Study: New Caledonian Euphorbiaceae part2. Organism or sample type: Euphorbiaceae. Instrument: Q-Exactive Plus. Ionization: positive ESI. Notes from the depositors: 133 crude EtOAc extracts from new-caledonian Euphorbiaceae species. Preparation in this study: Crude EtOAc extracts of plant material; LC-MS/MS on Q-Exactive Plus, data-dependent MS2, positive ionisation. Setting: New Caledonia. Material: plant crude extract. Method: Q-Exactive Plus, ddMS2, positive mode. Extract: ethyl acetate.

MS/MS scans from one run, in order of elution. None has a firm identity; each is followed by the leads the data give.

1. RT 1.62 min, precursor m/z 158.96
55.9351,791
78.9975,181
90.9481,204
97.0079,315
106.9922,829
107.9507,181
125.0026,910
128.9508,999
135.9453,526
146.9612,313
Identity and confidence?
Likely inorganic or metal-containing ion.

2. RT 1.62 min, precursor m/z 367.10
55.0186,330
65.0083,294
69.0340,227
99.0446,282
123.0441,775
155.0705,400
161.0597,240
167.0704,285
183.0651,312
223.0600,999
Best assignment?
Low-mass fragments fit 155.0705 C8H11O3+, 123.0441 C7H7O2+, 99.0446 C5H7O2+, 69.0340 C4H5O+. Formula: undetermined. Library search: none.

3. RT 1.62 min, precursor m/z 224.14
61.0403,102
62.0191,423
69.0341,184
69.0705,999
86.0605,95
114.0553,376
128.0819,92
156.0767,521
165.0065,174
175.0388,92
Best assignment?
Low-mass fragments fit 156.0767 C6H10N3O2+, 128.0819 C5H10N3O+, 114.0553 C5H8NO2+, 86.0605 C4H8NO+, 69.0705 C5H9+, 69.0341 C4H5O+. Formula: undetermined. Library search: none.

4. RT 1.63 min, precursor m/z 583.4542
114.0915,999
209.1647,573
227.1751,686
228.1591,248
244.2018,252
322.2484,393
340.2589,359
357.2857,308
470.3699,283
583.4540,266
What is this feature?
Low-mass fragments fit 114.0915 C6H12NO+. Formula: undetermined. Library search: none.

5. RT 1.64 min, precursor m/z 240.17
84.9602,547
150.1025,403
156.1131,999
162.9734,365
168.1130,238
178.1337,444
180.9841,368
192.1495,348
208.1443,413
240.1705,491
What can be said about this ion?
Low-mass fragments fit 168.1130 C8H14N3O+, 156.1131 C7H14N3O+, 150.1025 C8H12N3+. Formula: undetermined. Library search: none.

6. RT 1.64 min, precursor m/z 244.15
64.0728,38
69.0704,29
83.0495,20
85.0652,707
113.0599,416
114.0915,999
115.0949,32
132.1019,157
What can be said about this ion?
Low-mass fragments fit 132.1019 C6H14NO2+, 85.0652 C5H9O+. Formula: undetermined. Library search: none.

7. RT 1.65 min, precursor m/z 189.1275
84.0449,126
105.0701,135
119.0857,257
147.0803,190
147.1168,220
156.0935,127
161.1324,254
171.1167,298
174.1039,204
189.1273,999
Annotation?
Low-mass fragments fit 171.1167 C13H15+, 161.1324 C12H17+, 147.1168 C11H15+, 119.0857 C9H11+, 105.0701 C8H9+. Formula: undetermined. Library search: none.

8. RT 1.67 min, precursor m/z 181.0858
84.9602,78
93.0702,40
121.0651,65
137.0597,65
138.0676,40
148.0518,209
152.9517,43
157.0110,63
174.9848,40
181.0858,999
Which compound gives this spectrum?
Low-mass fragments fit 121.0651 C8H9O+, 93.0702 C7H9+. Formula: undetermined. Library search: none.

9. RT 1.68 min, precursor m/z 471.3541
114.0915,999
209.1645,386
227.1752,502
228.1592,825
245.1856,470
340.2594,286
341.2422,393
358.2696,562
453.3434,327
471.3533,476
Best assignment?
Low-mass fragments fit 114.0915 C6H12NO+. Formula: undetermined. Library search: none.

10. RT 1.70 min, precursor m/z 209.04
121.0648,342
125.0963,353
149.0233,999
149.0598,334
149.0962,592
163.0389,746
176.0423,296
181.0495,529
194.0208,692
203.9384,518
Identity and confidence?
Formula: undetermined. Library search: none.

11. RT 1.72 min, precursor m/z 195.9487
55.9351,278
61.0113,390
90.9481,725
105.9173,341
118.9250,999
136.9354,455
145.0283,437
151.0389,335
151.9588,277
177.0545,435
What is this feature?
Likely inorganic or metal-containing ion.

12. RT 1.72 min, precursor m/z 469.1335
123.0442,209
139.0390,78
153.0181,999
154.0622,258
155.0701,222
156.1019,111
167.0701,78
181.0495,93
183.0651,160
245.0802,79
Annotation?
Low-mass fragments fit 156.1019 C8H14NO2+, 139.0390 C7H7O3+, 123.0442 C7H7O2+. Formula: undetermined. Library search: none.

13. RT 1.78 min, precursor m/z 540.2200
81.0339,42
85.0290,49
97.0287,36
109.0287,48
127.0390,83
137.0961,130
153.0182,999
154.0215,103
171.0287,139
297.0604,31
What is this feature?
Low-mass fragments fit 137.0961 C9H13O+, 127.0390 C6H7O3+. Formula: undetermined. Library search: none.

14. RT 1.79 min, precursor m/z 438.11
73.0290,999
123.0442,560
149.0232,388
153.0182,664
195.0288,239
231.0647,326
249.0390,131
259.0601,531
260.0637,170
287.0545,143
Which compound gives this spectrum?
Best ion formula, uncertain: C20H21O11+. What was isolated is the M+1 isotope of that ion.

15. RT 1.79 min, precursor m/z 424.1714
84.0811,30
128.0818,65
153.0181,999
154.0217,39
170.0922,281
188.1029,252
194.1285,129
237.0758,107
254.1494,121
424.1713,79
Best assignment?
Low-mass fragments fit 170.0922 C7H12N3O2+, 128.0818 C5H10N3O+. Formula: undetermined. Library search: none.

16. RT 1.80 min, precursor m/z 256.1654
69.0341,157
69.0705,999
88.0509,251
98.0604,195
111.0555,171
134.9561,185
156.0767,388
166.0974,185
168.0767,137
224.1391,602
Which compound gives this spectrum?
Low-mass fragments fit 168.0767 C7H10N3O2+, 166.0974 C8H12N3O+, 156.0767 C6H10N3O2+, 111.0555 C5H7N2O+, 98.0604 C5H8NO+, 69.0705 C5H9+, 69.0341 C4H5O+. Formula: undetermined. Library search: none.

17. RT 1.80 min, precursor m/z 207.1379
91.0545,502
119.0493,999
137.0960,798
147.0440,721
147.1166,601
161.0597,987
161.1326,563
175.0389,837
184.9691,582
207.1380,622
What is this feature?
Low-mass fragments fit 161.1326 C12H17+, 147.1166 C11H15+, 137.0960 C9H13O+, 91.0545 C7H7+. Formula: undetermined. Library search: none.

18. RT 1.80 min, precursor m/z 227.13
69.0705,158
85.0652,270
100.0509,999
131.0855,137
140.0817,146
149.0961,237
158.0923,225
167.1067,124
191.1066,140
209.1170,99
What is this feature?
Low-mass fragments fit 149.0961 C10H13O+, 85.0652 C5H9O+, 69.0705 C5H9+. Formula: undetermined. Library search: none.

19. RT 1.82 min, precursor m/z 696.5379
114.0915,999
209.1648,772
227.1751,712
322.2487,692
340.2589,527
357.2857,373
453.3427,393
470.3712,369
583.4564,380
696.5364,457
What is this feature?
Low-mass fragments fit 114.0915 C6H12NO+. Formula: undetermined. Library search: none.

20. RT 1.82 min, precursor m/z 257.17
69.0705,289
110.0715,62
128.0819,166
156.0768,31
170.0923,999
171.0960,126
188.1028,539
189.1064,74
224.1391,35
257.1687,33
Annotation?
Low-mass fragments fit 170.0923 C7H12N3O2+, 69.0705 C5H9+. Formula: undetermined. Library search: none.

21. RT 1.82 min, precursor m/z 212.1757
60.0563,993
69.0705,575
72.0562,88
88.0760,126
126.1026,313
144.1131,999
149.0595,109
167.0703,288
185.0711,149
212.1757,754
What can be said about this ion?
Low-mass fragments fit 144.1131 C6H14N3O+, 126.1026 C6H12N3+, 88.0760 C4H10NO+, 69.0705 C5H9+. Formula: undetermined. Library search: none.

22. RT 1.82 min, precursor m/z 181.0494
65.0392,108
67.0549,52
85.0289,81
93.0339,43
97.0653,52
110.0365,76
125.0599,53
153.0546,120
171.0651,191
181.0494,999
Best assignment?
Low-mass fragments fit 153.0546 C8H9O3+, 125.0599 C7H9O2+, 97.0653 C6H9O+, 93.0339 C6H5O+, 85.0289 C4H5O2+, 67.0549 C5H7+, 65.0392 C5H5+. Formula: undetermined. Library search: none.

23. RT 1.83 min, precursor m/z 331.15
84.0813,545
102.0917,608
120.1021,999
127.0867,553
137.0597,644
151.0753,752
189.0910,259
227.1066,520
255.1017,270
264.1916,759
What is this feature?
Low-mass fragments fit 127.0867 C6H11N2O+, 120.1021 C5H14NO2+, 102.0917 C5H12NO+, 84.0813 C5H10N+. Formula: undetermined. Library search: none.

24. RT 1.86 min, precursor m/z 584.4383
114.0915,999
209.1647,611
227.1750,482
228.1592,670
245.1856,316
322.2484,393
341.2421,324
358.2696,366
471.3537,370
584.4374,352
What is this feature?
Low-mass fragments fit 114.0915 C6H12NO+. Formula: undetermined. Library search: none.

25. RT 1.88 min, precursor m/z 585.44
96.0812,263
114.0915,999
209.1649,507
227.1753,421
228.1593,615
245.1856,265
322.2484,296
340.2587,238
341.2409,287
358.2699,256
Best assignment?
[M+H]+ of C30H57N5O6; best candidate, uncertain: NCCCCCC(=O)NCCCCCC(=O)NCCCCCC(=O)NCCCCCC(=O)NCCCCCC(=O)O. What was isolated is the M+1 isotope of that ion.

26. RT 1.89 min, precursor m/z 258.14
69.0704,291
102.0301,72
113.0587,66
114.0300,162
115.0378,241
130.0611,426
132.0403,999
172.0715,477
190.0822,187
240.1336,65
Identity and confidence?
Formula: undetermined. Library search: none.

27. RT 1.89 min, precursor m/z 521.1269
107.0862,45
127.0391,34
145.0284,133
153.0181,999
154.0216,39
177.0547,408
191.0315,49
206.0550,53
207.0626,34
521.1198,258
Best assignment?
Formula: undetermined. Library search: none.

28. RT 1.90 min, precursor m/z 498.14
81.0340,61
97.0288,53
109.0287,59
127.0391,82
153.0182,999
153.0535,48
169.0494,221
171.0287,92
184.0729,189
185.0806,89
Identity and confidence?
Low-mass fragments fit 127.0391 C6H7O3+, 109.0287 C6H5O2+, 97.0288 C5H5O2+, 81.0340 C5H5O+. Formula: undetermined. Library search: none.

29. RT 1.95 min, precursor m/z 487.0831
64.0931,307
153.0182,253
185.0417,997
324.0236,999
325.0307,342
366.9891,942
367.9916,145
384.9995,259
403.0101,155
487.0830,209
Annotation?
Formula: undetermined. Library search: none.

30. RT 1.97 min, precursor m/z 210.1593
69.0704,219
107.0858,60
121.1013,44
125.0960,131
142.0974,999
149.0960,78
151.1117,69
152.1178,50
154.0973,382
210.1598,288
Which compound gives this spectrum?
Low-mass fragments fit 154.0973 C7H12N3O+, 151.1117 C10H15O+, 149.0960 C10H13O+, 142.0974 C6H12N3O+, 125.0960 C8H13O+, 107.0858 C8H11+, 69.0704 C5H9+. Formula: undetermined. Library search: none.

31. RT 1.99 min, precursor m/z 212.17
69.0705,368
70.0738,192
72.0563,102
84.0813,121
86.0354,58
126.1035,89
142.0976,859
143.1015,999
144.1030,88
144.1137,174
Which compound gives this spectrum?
Formula: undetermined. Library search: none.

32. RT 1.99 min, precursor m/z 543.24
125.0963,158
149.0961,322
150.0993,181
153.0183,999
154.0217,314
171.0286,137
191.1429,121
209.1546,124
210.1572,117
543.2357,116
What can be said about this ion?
Low-mass fragments fit 149.0961 C10H13O+, 125.0963 C8H13O+. Formula: undetermined. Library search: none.

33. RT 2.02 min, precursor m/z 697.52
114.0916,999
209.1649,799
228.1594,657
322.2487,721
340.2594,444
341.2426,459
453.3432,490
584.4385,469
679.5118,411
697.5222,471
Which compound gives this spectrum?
Low-mass fragments fit 114.0916 C6H12NO+. Formula: undetermined. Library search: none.

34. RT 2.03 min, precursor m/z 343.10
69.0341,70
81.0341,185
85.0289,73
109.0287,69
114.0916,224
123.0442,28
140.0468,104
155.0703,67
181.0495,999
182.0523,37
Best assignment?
Low-mass fragments fit 155.0703 C8H11O3+, 114.0916 C6H12NO+, 109.0287 C6H5O2+, 85.0289 C4H5O2+, 81.0341 C5H5O+, 69.0341 C4H5O+. Formula: undetermined. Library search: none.
